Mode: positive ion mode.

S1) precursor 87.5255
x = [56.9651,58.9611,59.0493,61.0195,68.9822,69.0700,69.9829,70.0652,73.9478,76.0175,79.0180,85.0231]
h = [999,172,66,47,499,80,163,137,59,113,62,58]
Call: Unassigned. It comes off at 1.2 min.

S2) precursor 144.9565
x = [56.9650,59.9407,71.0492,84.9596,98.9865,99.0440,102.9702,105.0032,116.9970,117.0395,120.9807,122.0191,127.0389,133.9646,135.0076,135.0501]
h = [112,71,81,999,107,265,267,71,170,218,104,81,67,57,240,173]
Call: Not annotated. It comes off at 1.2 min.

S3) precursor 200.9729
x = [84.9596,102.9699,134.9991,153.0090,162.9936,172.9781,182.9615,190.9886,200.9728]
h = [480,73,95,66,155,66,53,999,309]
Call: Reads as calcium adduct ion (CaC8H3NO3+). Estimated probability 0.93. It comes off at 1.2 min.

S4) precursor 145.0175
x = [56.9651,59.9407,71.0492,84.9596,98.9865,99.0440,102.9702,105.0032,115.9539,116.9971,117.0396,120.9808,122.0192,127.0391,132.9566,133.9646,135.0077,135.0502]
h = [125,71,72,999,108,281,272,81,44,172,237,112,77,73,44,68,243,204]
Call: Losses from the precursor: C3H6 to 102.9702. By mass alone: 99.0440 C5H7O2+, 71.0492 C4H7O+. It comes off at 1.2 min.

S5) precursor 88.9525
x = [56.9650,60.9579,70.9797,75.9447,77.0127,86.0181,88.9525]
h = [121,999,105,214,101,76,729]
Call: Reads as inorganic or metal-containing ion. Estimated probability 0.80. It comes off at 1.3 min.

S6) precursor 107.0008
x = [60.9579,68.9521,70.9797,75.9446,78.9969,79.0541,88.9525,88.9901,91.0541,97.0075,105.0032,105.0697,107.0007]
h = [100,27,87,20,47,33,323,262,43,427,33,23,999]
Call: Losses from the precursor: H2O to 88.9901, 2 H2O to 70.9797, C2H6O to 60.9579. It comes off at 1.3 min.

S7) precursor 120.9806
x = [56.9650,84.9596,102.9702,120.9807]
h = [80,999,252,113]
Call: Reads as inorganic or metal-containing ion. Estimated probability 0.80. It comes off at 1.3 min.

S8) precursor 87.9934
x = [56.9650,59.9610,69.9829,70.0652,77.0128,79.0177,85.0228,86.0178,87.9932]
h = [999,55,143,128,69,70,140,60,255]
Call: Reads as inorganic or metal-containing ion. This scan alone may not settle the call. Estimated probability 0.78. It comes off at 1.3 min.

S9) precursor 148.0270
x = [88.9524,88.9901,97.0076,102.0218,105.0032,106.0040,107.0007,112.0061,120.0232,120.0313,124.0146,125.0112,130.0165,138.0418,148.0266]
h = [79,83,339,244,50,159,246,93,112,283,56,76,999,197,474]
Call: Losses from the precursor: H2O to 130.0165, CO to 120.0313, CH2O2 to 102.0218. It comes off at 1.3 min.

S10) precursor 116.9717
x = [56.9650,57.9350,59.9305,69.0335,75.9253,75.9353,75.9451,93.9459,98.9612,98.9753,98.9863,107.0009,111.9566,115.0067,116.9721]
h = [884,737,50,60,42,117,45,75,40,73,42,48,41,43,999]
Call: Reads as inorganic or metal-containing ion. Estimated probability 0.80. It comes off at 1.3 min.

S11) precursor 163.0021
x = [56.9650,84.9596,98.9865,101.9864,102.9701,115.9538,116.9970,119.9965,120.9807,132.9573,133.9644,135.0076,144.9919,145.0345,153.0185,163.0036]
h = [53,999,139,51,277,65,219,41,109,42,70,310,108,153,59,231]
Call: Reads as inorganic or metal-containing ion. Estimated probability 0.80. It comes off at 1.3 min.

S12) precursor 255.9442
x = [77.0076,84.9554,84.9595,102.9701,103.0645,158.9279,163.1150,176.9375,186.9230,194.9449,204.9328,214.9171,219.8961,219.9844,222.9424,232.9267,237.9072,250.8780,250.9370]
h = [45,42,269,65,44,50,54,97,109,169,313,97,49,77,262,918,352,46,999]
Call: Reads as inorganic or metal-containing ion. Estimated probability 0.80. It comes off at 1.3 min.

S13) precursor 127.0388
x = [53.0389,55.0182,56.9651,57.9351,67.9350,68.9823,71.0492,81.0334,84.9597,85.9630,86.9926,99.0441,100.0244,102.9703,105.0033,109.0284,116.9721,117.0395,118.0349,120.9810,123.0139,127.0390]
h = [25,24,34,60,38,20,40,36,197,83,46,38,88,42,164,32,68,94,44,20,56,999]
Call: Best ion formula, uncertain: C6H7O3+. It comes off at 1.3 min.

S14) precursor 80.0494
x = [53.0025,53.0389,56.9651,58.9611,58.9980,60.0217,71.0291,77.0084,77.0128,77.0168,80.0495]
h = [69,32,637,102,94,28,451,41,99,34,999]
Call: Best ion formula, uncertain: C5H6N+. The call may need more than this one scan. It comes off at 1.3 min.

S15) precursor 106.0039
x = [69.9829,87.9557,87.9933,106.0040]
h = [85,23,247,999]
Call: Losses from the precursor: H2O to 87.9933, 2 H2O to 69.9829. It comes off at 1.3 min.

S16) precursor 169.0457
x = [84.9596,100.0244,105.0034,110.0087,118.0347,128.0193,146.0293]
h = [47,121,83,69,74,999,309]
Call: Reads as magnesium adduct ion (MgC5H9N2O3+). Estimated probability 0.93. It comes off at 1.3 min.

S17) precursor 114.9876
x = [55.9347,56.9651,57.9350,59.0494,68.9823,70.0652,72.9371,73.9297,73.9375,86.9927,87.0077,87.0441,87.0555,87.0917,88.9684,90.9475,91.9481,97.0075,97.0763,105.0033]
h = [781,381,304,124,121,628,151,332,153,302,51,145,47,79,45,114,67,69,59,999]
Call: Reads as magnesium adduct ion (MgC2H3O4+). This scan alone may not settle the call. Estimated probability 0.82. It comes off at 1.3 min.

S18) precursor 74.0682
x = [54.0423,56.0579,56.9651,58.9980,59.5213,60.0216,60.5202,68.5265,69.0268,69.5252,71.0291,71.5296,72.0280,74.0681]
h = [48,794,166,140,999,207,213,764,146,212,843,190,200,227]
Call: Composition C4H9O+; not identified further. What was isolated is the M+1 isotope of that ion. It comes off at 1.3 min.

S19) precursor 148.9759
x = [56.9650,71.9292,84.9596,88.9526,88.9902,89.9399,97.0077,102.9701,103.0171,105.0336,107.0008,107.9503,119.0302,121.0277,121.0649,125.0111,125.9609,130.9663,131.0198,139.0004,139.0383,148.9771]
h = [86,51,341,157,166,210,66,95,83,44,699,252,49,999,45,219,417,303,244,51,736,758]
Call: Losses from the precursor: H2O to 130.9663, CH2O2 + H2O to 84.9596. It comes off at 1.3 min.

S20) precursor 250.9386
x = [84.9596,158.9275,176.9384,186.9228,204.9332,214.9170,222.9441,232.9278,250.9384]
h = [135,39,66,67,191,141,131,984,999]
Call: Reads as inorganic or metal-containing ion. Estimated probability 0.80. It comes off at 1.3 min.

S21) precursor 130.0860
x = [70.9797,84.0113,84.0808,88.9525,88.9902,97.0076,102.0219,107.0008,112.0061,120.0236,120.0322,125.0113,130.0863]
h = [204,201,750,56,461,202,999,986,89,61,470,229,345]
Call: Composition C6H12NO2+; not identified further. Some main peaks are unassigned, so the spectrum may be mixed. It comes off at 1.3 min.

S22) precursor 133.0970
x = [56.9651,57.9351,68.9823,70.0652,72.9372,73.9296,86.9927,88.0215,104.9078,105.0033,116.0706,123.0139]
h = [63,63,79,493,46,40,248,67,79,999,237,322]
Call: Composition C5H13N2O2+; not identified further. Some main peaks are unassigned, so the spectrum may be mixed. It comes off at 1.3 min.

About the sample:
Organism: Homo sapiens
Material: serum (reference material SRM 971)
Method: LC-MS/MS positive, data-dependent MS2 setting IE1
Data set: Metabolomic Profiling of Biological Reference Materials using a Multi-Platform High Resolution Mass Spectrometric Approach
